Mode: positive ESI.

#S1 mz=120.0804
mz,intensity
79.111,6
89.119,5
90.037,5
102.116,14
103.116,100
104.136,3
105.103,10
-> Best ion formula, uncertain: C8H10N+. This scan alone may not settle the call. Much of the strong signal is not assigned to this ion. Retention 471 s.

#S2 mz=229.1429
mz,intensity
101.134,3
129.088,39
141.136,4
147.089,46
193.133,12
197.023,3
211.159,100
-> Best ion formula, uncertain: C12H21O4+. This scan alone may not settle the call. Much of the strong signal is not assigned to this ion. Retention 472 s.

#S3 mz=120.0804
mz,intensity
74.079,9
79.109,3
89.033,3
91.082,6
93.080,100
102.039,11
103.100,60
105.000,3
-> Best ion formula, uncertain: C8H10N+. This scan alone may not settle the call. Much of the strong signal is not assigned to this ion. Retention 472 s.

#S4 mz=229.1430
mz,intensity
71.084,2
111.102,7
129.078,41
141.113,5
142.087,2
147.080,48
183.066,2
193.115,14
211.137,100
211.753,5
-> Best ion formula, uncertain: C12H21O4+. This scan alone may not settle the call. Much of the strong signal is not assigned to this ion. Retention 473 s.

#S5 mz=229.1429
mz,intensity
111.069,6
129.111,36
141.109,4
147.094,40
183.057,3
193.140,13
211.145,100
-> Best ion formula, uncertain: C12H21O4+. This scan alone may not settle the call. Much of the strong signal is not assigned to this ion. Retention 474 s.

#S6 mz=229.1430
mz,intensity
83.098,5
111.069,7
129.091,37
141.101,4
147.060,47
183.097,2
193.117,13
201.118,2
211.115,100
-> Best ion formula, uncertain: C12H21O4+. This scan alone may not settle the call. Much of the strong signal is not assigned to this ion. Retention 475 s.

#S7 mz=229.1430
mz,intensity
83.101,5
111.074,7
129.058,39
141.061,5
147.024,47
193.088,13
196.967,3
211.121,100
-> Best ion formula, uncertain: C12H21O4+. This scan alone may not settle the call. Much of the strong signal is not assigned to this ion. Retention 476 s.

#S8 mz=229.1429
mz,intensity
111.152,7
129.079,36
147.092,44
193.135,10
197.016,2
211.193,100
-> Best ion formula, uncertain: C12H21O4+. This scan alone may not settle the call. Much of the strong signal is not assigned to this ion. Retention 477 s.

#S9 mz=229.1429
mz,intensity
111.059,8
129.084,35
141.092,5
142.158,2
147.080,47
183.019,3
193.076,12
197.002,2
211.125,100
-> Best ion formula, uncertain: C12H21O4+. This scan alone may not settle the call. Much of the strong signal is not assigned to this ion. Retention 478 s.

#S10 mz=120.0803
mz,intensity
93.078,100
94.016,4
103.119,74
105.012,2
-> Best ion formula, uncertain: C8H10N+. This scan alone may not settle the call. Much of the strong signal is not assigned to this ion. Retention 482 s.

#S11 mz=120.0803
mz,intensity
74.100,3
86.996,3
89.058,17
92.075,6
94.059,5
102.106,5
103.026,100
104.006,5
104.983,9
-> Best ion formula, uncertain: C8H10N+. This scan alone may not settle the call. Much of the strong signal is not assigned to this ion. Retention 486 s.

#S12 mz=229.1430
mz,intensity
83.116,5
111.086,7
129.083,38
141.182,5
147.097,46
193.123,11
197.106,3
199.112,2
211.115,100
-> Best ion formula, uncertain: C12H21O4+. This scan alone may not settle the call. Much of the strong signal is not assigned to this ion. Retention 490 s.

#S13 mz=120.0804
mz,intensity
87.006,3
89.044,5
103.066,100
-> Best ion formula, uncertain: C8H10N+. This scan alone may not settle the call. Much of the strong signal is not assigned to this ion. Retention 490 s.

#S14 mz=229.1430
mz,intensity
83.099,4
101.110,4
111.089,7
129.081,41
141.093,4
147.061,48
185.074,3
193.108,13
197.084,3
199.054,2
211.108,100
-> Composition C12H21O4+; not identified further. This scan alone may not settle the call. Much of the strong signal is not assigned to this ion. Retention 491 s.

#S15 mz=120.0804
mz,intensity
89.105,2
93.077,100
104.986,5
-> Best ion formula, uncertain: C8H10N+. Much of the strong signal is not assigned to this ion. Retention 491 s.

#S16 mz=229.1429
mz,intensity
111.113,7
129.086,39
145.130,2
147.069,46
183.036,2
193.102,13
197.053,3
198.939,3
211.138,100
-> Best ion formula, uncertain: C12H21O4+. This scan alone may not settle the call. Much of the strong signal is not assigned to this ion. Retention 492 s.

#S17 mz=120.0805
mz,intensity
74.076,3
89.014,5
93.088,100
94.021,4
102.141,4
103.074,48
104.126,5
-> Best ion formula, uncertain: C8H10N+. This scan alone may not settle the call. Much of the strong signal is not assigned to this ion. Retention 492 s.

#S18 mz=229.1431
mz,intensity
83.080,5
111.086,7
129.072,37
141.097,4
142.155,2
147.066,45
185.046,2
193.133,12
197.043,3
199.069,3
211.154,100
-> Composition C12H21O4+; not identified further. This scan alone may not settle the call. Much of the strong signal is not assigned to this ion. Retention 493 s.

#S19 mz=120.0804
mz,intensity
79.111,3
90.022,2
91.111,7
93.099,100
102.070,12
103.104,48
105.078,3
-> Best ion formula, uncertain: C8H10N+. This scan alone may not settle the call. Much of the strong signal is not assigned to this ion. Retention 493 s.

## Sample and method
Organism: Homo sapiens
Mass spectrometer: LTQ Orbitrap Velos (Thermo Scientific)
Sample: material: maternal plasma
Study: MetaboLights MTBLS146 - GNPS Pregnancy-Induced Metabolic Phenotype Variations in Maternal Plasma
Tags: Homo sapiens
Repository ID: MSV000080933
